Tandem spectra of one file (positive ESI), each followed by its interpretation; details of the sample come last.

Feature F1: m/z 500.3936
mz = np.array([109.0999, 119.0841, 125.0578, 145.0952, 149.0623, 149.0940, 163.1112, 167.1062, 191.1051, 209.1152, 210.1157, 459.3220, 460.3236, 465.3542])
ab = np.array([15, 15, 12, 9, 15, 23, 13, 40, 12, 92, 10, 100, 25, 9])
Assigned ions: 167.1062 C10H15O2+, 109.0999 C8H13+. Ion formula probably C28H54NO6+. Retention time: 9.4 min.

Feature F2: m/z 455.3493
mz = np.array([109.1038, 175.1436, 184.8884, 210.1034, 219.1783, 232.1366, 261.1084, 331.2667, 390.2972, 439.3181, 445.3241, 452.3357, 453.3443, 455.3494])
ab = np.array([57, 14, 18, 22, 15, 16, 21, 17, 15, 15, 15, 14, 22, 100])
Ion formula probably C30H47O3+. This scan alone may not settle the call. Much of the strong signal is not assigned to this ion. Retention time: 9.4 min.

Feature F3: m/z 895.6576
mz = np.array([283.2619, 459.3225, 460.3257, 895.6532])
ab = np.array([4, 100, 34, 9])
Ion formula probably C60H88NaO4+. Retention time: 9.4 min.

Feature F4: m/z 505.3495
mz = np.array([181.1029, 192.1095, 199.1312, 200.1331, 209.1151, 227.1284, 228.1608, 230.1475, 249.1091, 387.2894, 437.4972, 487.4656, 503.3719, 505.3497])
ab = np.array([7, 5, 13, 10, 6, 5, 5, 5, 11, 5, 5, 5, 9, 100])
Ion formula probably C28H50NaO6+. This scan alone may not settle the call. Retention time: 9.4 min.

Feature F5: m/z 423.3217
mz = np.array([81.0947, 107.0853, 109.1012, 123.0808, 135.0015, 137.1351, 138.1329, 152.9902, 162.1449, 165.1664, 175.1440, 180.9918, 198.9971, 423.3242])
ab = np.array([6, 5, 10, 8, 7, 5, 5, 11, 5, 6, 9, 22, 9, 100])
The ion is C27H44NaO2+. Another ion of the same compound would help confirm this. Retention time: 9.4 min.

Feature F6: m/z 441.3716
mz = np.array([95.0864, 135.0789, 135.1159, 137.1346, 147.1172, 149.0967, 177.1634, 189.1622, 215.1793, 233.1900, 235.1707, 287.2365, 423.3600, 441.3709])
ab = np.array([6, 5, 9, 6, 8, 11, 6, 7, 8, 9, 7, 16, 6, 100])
Mass differences fit H2O to 423.3600. Peaks explained: 287.2365 C20H31O+, 135.1159 C10H15+. [M+H]+ of C30H48O2, probably 11-oxo-alpha-amyrin, CC1CCC2(C)CCC3(C)C(=CC(=O)C4C5(C)CCC(O)C(C)(C)C5CCC43C)C2C1C. Class: Prenol lipids. Retention time: 9.5 min.
Ranked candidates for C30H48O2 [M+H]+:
11-oxo-alpha-amyrin, CC1CCC2(C)CCC3(C)C(=CC(=O)C4C5(C)CCC(O)C(C)(C)C5CCC43C)C2C1C (0.71)
11-oxo-beta-amyrin, CC1(C)CCC2(C)CCC3(C)C(=CC(=O)C4C5(C)CCC(O)C(C)(C)C5CCC43C)C2C1 (0.16)
something else (0.13)

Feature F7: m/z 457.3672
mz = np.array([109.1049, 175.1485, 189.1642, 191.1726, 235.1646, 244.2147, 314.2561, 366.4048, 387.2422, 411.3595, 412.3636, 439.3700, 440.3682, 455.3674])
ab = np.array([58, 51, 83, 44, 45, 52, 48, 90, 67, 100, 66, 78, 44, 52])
The ion is C30H49O3+. Much of the strong signal is not assigned to this ion. Retention time: 9.5 min.

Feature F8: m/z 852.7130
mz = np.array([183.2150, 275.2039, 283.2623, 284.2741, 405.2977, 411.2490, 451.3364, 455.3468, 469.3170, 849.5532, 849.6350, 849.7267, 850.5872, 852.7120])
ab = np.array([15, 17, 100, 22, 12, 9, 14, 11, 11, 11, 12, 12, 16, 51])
No annotation. Retention time: 9.6 min.

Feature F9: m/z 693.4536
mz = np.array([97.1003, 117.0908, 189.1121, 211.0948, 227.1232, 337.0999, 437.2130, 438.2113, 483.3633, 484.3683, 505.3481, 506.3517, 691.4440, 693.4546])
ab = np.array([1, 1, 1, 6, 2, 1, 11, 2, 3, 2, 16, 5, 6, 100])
Fragment formulas: 505.3481 C28H50NaO6+, 437.2130 C21H34NaO8+. Ion formula probably C37H66NaO10+. Retention time: 9.6 min.

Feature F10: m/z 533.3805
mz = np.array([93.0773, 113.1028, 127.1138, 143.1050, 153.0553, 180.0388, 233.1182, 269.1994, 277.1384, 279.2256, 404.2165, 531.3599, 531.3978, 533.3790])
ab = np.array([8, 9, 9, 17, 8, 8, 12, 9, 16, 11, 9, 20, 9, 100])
Ion formula probably C30H54NaO6+. The call may need more than this one scan. Retention time: 9.6 min.

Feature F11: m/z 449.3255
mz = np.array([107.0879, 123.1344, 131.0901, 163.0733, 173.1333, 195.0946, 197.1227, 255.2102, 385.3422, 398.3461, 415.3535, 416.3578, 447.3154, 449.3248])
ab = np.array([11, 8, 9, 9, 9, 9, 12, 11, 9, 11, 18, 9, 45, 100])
Ion formula probably C27H45O5+. The call may need more than this one scan. Retention time: 9.6 min.

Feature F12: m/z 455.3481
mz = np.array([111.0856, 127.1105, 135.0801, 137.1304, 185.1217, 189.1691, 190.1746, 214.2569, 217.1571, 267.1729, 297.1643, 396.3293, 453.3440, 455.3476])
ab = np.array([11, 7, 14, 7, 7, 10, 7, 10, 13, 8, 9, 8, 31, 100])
Low-mass fragments fit 135.0801 C9H11O+. Retention time: 9.7 min.

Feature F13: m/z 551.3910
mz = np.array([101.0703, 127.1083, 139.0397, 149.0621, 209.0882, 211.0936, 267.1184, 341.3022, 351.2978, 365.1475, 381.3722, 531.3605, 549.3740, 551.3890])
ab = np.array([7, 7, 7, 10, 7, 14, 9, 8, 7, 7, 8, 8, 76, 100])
Ion formula probably C30H56NaO7+. Another ion of the same compound would help confirm this. Retention time: 9.7 min.

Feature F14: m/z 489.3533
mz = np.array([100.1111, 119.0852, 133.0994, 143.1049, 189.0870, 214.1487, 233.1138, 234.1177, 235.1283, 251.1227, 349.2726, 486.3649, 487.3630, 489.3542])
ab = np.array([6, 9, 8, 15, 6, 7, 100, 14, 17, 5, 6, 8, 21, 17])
Ion C28H50NaO5+, likely [M+Na]+ of C28H50O5; structure open. This scan alone may not settle the call. Retention time: 9.8 min.

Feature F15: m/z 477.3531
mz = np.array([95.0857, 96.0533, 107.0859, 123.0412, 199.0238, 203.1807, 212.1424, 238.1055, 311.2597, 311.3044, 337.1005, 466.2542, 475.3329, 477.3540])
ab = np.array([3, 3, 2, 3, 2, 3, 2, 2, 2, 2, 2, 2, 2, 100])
Ion formula probably C29H49O5+. This scan alone may not settle the call. Retention time: 9.8 min.

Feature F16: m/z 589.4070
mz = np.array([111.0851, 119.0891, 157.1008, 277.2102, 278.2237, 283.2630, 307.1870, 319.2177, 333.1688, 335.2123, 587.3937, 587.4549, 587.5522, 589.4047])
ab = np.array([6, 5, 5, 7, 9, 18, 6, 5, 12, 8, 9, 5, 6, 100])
Ion formula probably C35H57O7+. This scan alone may not settle the call. Retention time: 9.8 min.

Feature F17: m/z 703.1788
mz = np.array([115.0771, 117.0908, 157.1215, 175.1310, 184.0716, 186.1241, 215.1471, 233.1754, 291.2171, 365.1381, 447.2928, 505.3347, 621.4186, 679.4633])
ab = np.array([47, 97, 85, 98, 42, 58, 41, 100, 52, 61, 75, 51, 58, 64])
Low-mass fragments fit 117.0908 C6H13O2+. Retention time: 9.8 min.

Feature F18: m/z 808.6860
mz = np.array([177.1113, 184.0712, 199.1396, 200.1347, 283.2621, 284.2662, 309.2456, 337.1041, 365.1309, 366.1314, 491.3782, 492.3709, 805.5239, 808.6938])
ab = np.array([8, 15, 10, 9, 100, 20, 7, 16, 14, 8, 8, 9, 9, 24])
Tentatively CCCCCCCCCCCCCCCC(=O)OCCOCCOCCOCCOCCOCCOCCOCCOCCCCCCCCCCCCC or a related isomer (C45H90O10, [M+NH4]+). This scan alone may not settle the call. Retention time: 9.8 min.
Ranked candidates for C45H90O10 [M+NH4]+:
CCCCCCCCCCCCCCCC(=O)OCCOCCOCCOCCOCCOCCOCCOCCOCCCCCCCCCCCCC (0.70)
something else (0.30)

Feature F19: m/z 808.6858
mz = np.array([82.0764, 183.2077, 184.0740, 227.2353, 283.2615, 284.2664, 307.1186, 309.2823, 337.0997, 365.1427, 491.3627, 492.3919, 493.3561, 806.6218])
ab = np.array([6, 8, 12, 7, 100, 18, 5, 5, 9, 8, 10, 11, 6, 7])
Tentatively CCCCCCCCCCCCCCCC(=O)OCCOCCOCCOCCOCCOCCOCCOCCOCCCCCCCCCCCCC or a related isomer (C45H90O10, [M+NH4]+). This scan alone may not settle the call. Retention time: 9.9 min.
Ranked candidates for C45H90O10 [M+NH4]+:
CCCCCCCCCCCCCCCC(=O)OCCOCCOCCOCCOCCOCCOCCOCCOCCCCCCCCCCCCC (0.70)
something else (0.30)

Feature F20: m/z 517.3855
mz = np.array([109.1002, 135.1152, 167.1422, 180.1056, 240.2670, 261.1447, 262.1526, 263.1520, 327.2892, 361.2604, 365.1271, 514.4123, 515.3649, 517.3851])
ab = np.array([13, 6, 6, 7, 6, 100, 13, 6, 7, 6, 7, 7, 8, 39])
Ion C30H54NaO5+, likely [M+Na]+ of C30H54O5; structure open. This scan alone may not settle the call. Retention time: 9.9 min.

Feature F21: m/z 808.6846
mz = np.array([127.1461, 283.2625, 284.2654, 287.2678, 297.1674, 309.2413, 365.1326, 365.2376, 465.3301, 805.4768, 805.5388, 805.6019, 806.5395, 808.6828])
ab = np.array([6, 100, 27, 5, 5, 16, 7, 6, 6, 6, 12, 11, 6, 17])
Tentatively CCCCCCCCCCCCCCCC(=O)OCCOCCOCCOCCOCCOCCOCCOCCOCCCCCCCCCCCCC or a related isomer (C45H90O10, [M+NH4]+). This scan alone may not settle the call. Retention time: 10.0 min.
Ranked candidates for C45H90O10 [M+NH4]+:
CCCCCCCCCCCCCCCC(=O)OCCOCCOCCOCCOCCOCCOCCOCCOCCCCCCCCCCCCC (0.58)
something else (0.42)

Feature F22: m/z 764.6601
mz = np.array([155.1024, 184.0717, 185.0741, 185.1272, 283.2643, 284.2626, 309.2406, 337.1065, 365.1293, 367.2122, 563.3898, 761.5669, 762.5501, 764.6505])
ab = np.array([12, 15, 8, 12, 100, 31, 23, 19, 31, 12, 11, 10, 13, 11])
Ion formula probably C43H90NO9+. This scan alone may not settle the call. Retention time: 10.0 min.

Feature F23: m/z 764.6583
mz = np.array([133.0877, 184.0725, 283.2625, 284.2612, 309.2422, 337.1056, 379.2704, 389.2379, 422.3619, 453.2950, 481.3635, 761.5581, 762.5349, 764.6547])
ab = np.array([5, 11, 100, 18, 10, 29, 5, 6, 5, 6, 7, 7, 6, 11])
Ion formula probably C43H90NO9+. This scan alone may not settle the call. Retention time: 10.1 min.
Ranked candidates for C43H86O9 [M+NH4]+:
CCCCCCCCCCCCCCCC(=O)OCCOCCOCCOCCOCCOCCOCCOCCCCCCCCCCCCC (0.34)
something else (0.66)

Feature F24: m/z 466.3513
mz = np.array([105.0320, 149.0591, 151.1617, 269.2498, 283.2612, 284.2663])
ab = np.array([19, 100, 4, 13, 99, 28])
Ion formula probably C27H48NO5+. This scan alone may not settle the call. Retention time: 10.1 min.

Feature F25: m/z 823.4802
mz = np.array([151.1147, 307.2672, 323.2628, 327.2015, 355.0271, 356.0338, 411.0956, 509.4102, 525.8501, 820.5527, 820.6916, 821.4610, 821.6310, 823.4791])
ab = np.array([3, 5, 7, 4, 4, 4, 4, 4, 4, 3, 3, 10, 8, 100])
Ion formula probably C42H72NaO14+. This scan alone may not settle the call. Retention time: 10.1 min.

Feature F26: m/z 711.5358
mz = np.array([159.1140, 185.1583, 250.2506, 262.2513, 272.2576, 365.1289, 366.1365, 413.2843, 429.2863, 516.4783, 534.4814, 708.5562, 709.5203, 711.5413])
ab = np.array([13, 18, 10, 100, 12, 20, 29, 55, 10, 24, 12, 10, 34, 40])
Unassigned. Retention time: 10.2 min.

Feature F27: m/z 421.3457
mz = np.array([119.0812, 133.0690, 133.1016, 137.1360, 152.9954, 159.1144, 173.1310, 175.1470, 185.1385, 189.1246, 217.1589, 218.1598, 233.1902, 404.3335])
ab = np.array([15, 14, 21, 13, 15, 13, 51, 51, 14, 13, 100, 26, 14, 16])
Ion formula probably C30H45O+. Retention time: 10.2 min.

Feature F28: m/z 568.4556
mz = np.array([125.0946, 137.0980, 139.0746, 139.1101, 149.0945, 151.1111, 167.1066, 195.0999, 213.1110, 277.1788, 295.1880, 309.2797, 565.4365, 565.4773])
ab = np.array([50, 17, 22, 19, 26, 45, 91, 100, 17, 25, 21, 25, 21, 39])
Ion formula probably C33H62NO6+. This scan alone may not settle the call. Retention time: 10.2 min.

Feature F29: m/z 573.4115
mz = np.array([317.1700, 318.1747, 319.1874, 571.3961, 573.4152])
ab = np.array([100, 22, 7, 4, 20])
Peaks explained: 319.1874 C17H28NaO4+, 317.1700 C17H26NaO4+. Ion C33H58NaO6+, likely [M+Na]+ of C33H58O6; structure open. Retention time: 10.2 min.

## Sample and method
Organism: Homo sapiens
Mass spectrometer: maXis
Study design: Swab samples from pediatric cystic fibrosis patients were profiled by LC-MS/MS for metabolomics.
Method: maXis LC-MS/MS
Clinical group: pediatric cystic fibrosis
Data set: Pediatric CF samples
MassIVE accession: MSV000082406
